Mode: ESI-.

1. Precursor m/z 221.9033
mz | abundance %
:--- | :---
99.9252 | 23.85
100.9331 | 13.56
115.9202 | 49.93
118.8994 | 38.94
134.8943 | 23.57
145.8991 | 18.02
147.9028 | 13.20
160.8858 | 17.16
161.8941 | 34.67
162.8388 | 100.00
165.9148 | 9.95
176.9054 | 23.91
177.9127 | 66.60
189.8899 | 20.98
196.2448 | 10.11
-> Reads as inorganic or metal-containing ion. tR 21.0 min. Energy setting: 25.

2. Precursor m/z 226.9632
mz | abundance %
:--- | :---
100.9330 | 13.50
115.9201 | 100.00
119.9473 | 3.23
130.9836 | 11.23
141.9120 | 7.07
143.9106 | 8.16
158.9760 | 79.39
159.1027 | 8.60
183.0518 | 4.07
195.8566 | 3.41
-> Reads as inorganic or metal-containing ion. tR 21.1 min. Energy setting: 25.

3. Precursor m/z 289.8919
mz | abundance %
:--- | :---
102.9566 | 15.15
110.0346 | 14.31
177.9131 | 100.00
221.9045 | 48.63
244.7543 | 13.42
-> Reads as inorganic or metal-containing ion. tR 21.1 min. Energy setting: 25.

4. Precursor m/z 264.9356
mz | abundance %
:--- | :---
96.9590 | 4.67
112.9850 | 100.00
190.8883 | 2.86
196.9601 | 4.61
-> Reads as inorganic or metal-containing ion. tR 21.1 min. Energy setting: 25.

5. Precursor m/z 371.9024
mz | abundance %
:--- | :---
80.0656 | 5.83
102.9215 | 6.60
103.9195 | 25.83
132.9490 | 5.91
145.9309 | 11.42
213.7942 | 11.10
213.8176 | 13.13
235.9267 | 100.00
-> Reads as inorganic or metal-containing ion. This scan alone may not settle the call. tR 21.2 min. Energy setting: 25.

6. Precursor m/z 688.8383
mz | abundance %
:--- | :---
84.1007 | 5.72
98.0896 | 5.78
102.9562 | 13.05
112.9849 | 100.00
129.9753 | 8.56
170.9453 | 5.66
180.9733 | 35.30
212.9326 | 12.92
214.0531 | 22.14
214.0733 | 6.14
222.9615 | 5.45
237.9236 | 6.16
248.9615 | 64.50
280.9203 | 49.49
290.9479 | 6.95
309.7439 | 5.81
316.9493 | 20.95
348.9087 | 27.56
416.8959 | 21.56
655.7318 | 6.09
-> Reads as inorganic or metal-containing ion. tR 21.3 min. Energy setting: 25.

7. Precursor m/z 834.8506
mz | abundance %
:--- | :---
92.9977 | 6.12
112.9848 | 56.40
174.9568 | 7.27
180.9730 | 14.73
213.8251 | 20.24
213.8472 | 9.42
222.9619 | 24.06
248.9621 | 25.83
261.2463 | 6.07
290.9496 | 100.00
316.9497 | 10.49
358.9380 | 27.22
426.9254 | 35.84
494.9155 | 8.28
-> Likely salt cluster ion: C11H13N2O26Na9K-. tR 21.3 min. Energy setting: 25.

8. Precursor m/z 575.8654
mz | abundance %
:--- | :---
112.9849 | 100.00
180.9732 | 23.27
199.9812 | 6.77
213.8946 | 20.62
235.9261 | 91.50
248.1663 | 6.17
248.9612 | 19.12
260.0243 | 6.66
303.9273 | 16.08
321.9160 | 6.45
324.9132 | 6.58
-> Reads as inorganic or metal-containing ion. tR 21.3 min. Energy setting: 25.

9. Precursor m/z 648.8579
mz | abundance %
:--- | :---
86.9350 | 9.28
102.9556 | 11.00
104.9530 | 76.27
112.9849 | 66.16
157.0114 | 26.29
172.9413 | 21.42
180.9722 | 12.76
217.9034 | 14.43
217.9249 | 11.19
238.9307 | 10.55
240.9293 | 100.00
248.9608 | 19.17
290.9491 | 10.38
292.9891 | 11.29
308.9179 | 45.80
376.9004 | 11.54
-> Reads as inorganic or metal-containing ion. tR 21.3 min. Energy setting: 25.

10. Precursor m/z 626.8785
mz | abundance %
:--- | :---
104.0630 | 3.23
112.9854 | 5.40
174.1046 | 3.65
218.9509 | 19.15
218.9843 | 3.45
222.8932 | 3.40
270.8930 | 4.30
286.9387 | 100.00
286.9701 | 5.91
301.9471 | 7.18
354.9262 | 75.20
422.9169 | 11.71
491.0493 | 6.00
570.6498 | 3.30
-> Reads as inorganic or metal-containing ion. tR 21.4 min. Energy setting: 25.

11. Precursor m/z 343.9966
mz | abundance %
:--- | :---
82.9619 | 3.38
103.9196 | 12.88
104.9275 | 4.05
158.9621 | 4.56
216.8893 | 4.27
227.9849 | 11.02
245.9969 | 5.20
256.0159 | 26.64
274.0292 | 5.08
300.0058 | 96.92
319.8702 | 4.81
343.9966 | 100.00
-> Precursor loses CO2 to 300.0058. No confident formula. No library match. tR 21.4 min. Energy setting: 25.

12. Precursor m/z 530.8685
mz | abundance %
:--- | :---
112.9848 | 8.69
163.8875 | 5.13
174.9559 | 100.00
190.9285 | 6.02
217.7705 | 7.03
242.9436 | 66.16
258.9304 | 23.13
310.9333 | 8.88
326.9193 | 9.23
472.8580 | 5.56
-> Reads as inorganic or metal-containing ion. tR 21.4 min. Energy setting: 25.

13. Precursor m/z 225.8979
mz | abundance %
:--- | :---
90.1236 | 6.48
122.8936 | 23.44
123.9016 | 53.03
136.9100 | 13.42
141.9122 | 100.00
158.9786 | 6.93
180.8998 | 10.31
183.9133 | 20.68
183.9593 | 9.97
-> Reads as inorganic or metal-containing ion. tR 21.4 min. Energy setting: 25.

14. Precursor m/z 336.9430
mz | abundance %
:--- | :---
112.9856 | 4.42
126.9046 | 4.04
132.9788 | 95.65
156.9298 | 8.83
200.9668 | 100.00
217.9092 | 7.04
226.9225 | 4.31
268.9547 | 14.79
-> Reads as inorganic or metal-containing ion. tR 21.6 min. Energy setting: 25.

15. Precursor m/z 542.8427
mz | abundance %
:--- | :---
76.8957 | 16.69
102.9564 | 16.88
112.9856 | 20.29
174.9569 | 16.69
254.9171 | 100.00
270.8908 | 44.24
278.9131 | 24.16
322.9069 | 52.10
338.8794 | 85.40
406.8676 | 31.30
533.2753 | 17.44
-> Reads as inorganic or metal-containing ion. tR 21.6 min. Energy setting: 25.

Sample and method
Organism: Homo sapiens
MS platform: ABI Sciex 6600 TripleTOF
Genotype: wild type
Material: Cultured cells
Strain: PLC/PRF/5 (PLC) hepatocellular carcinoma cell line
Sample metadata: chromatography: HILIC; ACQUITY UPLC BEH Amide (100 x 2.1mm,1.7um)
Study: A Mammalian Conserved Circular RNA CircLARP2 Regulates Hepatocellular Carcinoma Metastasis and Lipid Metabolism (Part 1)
